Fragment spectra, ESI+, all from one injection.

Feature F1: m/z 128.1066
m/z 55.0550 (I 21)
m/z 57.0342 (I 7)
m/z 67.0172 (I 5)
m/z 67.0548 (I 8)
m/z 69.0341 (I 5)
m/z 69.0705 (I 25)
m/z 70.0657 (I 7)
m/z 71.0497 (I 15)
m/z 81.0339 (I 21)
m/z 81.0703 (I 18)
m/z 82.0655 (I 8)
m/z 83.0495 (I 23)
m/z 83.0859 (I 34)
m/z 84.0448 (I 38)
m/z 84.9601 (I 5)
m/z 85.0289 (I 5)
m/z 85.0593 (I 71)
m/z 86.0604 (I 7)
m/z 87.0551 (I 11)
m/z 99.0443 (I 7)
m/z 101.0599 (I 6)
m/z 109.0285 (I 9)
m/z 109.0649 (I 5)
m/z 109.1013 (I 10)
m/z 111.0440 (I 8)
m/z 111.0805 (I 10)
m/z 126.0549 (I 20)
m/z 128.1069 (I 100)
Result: Small ions: 111.0805 C7H11O+, 84.0448 C4H6NO+, 83.0859 C6H11+, 83.0495 C5H7O+, 82.0655 C5H8N+, 81.0703 C6H9+, 71.0497 C4H7O+, 70.0657 C4H8N+, 69.0705 C5H9+, 69.0341 C4H5O+, 67.0548 C5H7+, 57.0342 C3H5O+. Commonly read as 84.0448 (glutamate or glutamine fragment), though other structures fit. Observed at 3.4 min.

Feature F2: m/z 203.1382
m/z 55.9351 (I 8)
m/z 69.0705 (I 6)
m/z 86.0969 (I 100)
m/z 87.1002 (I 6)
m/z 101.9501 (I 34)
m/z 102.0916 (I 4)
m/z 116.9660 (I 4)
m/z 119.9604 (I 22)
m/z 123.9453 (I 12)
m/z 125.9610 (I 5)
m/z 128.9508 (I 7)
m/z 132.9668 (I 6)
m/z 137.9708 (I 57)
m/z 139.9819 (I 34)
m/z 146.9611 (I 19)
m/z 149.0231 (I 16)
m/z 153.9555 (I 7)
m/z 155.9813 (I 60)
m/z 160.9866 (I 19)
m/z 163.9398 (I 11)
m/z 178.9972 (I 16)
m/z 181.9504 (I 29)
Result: Small ions: 86.0969 C5H12N+, 69.0705 C5H9+. Commonly read as 86.0969 (leucine or isoleucine immonium), though other structures fit. Observed at 4.5 min.

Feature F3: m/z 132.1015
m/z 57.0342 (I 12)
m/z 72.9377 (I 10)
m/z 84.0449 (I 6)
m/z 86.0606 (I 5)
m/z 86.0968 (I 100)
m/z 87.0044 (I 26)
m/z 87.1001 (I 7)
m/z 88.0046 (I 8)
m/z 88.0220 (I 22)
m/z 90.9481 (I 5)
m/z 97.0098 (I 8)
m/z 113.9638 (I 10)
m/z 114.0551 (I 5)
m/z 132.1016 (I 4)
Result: Small ions: 86.0968 C5H12N+, 86.0606 C4H8NO+, 57.0342 C3H5O+. Commonly read as 86.0968 (leucine or isoleucine immonium), though other structures fit. Observed at 4.7 min.

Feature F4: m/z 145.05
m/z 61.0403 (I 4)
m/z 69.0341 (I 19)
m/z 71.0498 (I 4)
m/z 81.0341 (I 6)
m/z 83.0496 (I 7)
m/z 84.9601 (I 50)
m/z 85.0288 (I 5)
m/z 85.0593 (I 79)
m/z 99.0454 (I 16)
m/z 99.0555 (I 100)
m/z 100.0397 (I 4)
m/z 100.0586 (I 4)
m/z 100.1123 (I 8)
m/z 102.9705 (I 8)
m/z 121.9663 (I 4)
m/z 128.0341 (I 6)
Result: Small ions: 99.0555 C4H7N2O+, 85.0288 C4H5O2+, 83.0496 C5H7O+, 81.0341 C5H5O+, 69.0341 C4H5O+. Observed at 3.9 min.

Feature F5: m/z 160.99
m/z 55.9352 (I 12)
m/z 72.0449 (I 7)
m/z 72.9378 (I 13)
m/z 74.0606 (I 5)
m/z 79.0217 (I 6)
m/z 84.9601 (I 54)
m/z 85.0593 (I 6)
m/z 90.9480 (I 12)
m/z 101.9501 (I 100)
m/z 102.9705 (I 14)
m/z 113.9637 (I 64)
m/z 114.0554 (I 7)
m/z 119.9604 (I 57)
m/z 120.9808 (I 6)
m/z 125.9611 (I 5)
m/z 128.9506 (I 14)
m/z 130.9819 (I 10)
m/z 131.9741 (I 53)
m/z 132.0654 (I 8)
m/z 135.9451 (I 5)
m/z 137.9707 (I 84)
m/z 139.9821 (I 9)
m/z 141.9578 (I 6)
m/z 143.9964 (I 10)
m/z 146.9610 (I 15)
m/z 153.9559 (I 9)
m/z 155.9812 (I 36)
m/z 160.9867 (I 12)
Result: Likely inorganic or metal-containing ion. Observed at 3.8 min.

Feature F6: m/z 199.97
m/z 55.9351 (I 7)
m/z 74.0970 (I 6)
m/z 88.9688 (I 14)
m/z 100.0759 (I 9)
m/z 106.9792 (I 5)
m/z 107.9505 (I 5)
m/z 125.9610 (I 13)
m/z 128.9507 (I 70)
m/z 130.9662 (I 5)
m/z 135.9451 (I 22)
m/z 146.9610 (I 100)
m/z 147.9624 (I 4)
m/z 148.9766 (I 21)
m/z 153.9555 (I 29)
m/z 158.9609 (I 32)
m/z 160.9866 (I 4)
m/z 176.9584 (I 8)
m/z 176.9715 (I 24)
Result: Likely inorganic or metal-containing ion. Observed at 4.6 min.

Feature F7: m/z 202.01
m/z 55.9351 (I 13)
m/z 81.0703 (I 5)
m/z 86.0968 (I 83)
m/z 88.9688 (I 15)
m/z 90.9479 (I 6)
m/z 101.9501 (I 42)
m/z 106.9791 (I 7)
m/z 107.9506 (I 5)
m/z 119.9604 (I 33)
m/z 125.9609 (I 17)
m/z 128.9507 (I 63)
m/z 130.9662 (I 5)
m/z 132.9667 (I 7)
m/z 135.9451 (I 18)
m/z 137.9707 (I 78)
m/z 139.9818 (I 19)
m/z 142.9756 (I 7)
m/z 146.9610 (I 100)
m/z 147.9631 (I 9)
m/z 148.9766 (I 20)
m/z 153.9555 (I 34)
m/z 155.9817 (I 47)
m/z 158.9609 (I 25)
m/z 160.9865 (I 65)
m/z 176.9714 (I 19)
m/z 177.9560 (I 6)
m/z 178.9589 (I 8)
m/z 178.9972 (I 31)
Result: Likely inorganic or metal-containing ion. Observed at 5.0 min.

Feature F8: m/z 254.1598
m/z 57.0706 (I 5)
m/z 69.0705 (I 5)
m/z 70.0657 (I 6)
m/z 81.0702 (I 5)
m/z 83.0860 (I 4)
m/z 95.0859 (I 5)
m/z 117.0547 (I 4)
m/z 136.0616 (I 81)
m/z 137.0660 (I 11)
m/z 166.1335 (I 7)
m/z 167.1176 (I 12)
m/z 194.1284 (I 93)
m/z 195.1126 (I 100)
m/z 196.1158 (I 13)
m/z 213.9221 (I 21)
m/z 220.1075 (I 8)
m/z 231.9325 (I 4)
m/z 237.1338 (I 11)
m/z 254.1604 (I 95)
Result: Small ions: 70.0657 C4H8N+, 69.0705 C5H9+. Observed at 4.4 min.

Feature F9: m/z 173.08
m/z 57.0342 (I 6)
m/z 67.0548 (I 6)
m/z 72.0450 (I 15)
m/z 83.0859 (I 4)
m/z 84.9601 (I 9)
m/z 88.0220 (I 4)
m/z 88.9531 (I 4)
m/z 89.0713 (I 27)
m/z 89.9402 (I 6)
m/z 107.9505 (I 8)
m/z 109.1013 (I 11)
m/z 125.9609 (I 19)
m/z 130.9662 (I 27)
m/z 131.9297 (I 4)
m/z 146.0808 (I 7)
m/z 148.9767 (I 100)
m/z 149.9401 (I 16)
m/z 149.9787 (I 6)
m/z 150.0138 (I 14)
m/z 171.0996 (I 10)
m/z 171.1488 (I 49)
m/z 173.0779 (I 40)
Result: Small ions: 67.0548 C5H7+. Observed at 5.1 min.

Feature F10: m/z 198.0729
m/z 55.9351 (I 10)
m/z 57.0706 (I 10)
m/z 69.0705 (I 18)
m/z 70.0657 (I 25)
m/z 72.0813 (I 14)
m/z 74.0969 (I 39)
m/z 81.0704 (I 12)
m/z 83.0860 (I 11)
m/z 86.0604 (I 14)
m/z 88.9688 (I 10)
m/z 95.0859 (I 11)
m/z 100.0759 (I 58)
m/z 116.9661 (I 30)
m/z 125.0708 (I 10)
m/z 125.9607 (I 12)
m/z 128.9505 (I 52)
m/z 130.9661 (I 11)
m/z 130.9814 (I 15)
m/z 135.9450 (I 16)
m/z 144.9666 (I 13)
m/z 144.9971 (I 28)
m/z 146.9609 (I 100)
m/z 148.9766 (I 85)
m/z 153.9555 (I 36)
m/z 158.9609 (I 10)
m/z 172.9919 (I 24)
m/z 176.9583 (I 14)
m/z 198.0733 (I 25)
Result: Small ions: 100.0759 C5H10NO+, 86.0604 C4H8NO+, 74.0969 C4H12N+, 72.0813 C4H10N+, 70.0657 C4H8N+, 69.0705 C5H9+, 57.0706 C4H9+. Commonly read as 70.0657 (proline immonium), though other structures fit. Observed at 3.8 min.

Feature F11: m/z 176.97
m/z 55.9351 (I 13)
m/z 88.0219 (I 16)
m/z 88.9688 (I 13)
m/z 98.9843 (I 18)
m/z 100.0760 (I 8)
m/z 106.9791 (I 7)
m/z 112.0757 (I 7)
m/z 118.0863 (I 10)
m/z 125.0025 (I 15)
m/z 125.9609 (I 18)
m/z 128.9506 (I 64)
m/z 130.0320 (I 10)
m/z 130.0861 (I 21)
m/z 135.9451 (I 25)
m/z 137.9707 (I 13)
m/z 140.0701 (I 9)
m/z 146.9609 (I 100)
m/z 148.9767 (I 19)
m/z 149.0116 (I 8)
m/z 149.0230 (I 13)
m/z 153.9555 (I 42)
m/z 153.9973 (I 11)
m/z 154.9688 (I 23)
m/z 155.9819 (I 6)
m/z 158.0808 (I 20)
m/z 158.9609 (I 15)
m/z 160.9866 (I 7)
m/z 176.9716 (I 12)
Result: Likely inorganic or metal-containing ion. Observed at 4.1 min.

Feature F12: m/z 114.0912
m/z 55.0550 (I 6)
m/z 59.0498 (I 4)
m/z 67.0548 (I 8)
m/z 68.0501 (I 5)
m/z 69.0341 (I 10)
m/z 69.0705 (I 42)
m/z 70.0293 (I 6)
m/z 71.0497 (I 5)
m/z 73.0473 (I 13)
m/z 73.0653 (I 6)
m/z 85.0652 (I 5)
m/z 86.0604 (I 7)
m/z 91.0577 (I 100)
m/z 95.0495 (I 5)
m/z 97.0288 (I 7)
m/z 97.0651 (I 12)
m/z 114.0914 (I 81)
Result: Small ions: 97.0651 C6H9O+, 86.0604 C4H8NO+, 73.0653 C4H9O+, 70.0293 C3H4NO+, 69.0705 C5H9+, 69.0341 C4H5O+, 67.0548 C5H7+, 55.0550 C4H7+. Observed at 3.5 min.

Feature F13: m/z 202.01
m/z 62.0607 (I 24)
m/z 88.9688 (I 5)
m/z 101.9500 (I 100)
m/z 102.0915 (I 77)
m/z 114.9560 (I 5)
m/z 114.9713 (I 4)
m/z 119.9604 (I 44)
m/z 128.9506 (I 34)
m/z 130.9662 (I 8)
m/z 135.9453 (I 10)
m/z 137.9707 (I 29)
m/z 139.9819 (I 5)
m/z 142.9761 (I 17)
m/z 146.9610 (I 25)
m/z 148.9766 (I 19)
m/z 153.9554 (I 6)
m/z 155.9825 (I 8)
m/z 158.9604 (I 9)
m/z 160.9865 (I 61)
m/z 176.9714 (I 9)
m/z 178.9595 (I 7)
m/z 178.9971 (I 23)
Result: Likely inorganic or metal-containing ion. Observed at 4.0 min.

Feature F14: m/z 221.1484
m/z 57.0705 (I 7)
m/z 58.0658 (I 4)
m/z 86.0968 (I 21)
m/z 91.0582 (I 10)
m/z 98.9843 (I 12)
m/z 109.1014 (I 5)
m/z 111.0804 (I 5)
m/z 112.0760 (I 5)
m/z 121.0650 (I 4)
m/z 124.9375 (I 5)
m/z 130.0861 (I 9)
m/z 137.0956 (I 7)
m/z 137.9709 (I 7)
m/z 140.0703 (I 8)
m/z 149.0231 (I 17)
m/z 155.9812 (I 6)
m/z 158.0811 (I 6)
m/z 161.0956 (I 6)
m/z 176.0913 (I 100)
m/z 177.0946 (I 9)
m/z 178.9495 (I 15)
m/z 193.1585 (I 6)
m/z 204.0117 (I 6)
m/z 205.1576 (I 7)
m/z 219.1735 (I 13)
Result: Small ions: 86.0968 C5H12N+, 57.0705 C4H9+. Commonly read as 86.0968 (leucine or isoleucine immonium), though other structures fit. Observed at 3.8 min.

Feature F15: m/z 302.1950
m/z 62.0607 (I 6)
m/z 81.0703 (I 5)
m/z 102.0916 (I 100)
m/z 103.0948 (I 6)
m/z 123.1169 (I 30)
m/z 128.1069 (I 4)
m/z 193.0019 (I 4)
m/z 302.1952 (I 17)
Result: Small ions: 123.1169 C9H15+, 102.0916 C5H12NO+, 81.0703 C6H9+, 62.0607 C2H8NO+. Observed at 4.8 min.

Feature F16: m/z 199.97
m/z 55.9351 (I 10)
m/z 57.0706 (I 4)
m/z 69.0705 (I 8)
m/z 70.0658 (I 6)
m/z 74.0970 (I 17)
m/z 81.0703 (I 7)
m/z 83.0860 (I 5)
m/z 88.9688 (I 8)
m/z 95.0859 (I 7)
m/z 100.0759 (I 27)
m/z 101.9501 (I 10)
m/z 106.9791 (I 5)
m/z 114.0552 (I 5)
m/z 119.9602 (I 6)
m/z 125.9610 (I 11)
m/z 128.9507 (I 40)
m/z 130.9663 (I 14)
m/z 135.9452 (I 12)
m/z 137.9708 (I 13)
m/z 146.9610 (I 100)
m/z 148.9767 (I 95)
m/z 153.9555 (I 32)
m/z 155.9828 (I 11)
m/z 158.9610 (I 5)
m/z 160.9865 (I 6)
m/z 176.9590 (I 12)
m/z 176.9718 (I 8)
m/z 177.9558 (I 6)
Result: Likely inorganic or metal-containing ion. Observed at 3.8 min.

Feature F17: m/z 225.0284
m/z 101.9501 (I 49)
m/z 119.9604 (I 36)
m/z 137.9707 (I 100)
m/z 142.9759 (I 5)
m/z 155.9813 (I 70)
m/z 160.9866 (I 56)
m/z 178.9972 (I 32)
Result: Likely inorganic or metal-containing ion. Observed at 3.5 min.

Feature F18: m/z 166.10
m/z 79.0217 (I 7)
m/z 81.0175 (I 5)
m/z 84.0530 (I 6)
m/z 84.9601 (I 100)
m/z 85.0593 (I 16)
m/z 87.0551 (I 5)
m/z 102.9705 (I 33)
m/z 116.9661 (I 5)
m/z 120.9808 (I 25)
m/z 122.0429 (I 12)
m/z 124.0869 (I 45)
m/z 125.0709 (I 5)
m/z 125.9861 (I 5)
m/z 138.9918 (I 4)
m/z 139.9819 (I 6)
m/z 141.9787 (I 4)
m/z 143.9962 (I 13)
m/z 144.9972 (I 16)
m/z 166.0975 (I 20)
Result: Unknown. Observed at 3.8 min.

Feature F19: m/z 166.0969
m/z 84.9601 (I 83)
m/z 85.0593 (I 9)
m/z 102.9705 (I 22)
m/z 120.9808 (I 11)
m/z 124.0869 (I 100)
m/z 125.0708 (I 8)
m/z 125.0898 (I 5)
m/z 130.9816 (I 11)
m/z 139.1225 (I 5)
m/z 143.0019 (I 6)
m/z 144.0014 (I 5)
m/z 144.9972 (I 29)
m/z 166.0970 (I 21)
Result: Small ions: 125.0708 C6H9N2O+, 124.0869 C6H10N3+. Observed at 3.6 min.

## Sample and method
Sample origin: Nostoc punctiforme
Acquired on: Q Exactive
Preparation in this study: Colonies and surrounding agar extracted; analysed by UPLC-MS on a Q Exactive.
This injection: extract: colony and surrounding agar; medium: BG11 agar (with nitrogen); genotype: wild type; strain: ATCC 29133 (PCC 73102)
Data set: Nostoc punctiforme ATCC 29133
Repository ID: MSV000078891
